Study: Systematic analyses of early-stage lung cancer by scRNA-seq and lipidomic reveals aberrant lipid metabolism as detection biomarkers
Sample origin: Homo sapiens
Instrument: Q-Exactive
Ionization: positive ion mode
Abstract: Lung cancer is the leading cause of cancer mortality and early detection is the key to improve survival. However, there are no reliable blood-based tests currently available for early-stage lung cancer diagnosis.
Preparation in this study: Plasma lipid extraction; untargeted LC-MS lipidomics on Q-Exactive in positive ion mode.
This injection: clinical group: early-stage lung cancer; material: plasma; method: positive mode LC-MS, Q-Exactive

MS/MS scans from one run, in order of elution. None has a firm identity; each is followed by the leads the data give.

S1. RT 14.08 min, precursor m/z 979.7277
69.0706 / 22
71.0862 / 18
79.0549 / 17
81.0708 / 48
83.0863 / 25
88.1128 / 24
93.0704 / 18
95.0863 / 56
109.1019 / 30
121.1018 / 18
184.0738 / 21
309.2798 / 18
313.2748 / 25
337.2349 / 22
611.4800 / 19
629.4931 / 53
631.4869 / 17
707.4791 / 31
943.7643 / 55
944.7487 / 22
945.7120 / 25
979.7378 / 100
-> Small ions: 121.1018 C9H13+, 109.1019 C8H13+, 95.0863 C7H11+, 93.0704 C7H9+, 88.1128 C5H14N+, 83.0863 C6H11+, 81.0708 C6H9+, 79.0549 C6H7+, 71.0862 C5H11+, 69.0706 C5H9+. No formula scored well. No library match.

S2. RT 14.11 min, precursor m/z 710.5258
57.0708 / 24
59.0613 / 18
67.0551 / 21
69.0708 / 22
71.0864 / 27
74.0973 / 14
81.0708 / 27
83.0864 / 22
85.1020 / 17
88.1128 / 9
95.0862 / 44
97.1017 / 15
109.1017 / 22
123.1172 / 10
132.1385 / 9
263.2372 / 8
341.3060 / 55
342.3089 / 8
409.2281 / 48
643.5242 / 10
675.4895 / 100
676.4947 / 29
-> Precursor loses H2O + NH3 to 675.4895. Small ions: 132.1385 C7H18NO+, 123.1172 C9H15+, 109.1017 C8H13+, 97.1017 C7H13+, 95.0862 C7H11+, 88.1128 C5H14N+, 85.1020 C6H13+, 83.0864 C6H11+, 81.0708 C6H9+, 74.0973 C4H12N+, 71.0864 C5H11+, 69.0708 C5H9+, 67.0551 C5H7+, 59.0613 C2H7N2+, 57.0708 C4H9+. No formula scored well. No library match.

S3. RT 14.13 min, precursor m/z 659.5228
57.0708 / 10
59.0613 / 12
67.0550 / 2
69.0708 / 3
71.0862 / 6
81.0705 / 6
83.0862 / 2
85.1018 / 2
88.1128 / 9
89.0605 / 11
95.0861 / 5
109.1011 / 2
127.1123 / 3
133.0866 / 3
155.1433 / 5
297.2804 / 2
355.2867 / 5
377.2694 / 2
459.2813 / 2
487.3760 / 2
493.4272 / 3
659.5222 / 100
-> Ion formula C39H72NaO6+; adduct and structure open. Likely class: Glycerolipids. Confidence 0.98.
Peaks:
- 57.0708: C4H9+
- 67.0550: C5H7+
- 69.0708: C5H9+
- 71.0862: C5H11+
- 81.0705: C6H9+
- 83.0862: C6H11+
- 85.1018: C6H13+
- 95.0861: C7H11+
- 109.1011: C8H13+
- 127.1123: C8H15O+
- 155.1433: C10H19O+
- 297.2804: C19H37O2+
- 355.2867: C21H39O4+
- 487.3760: C29H52NaO4+ (C10H20O2 lost)
- 659.5222: precursor
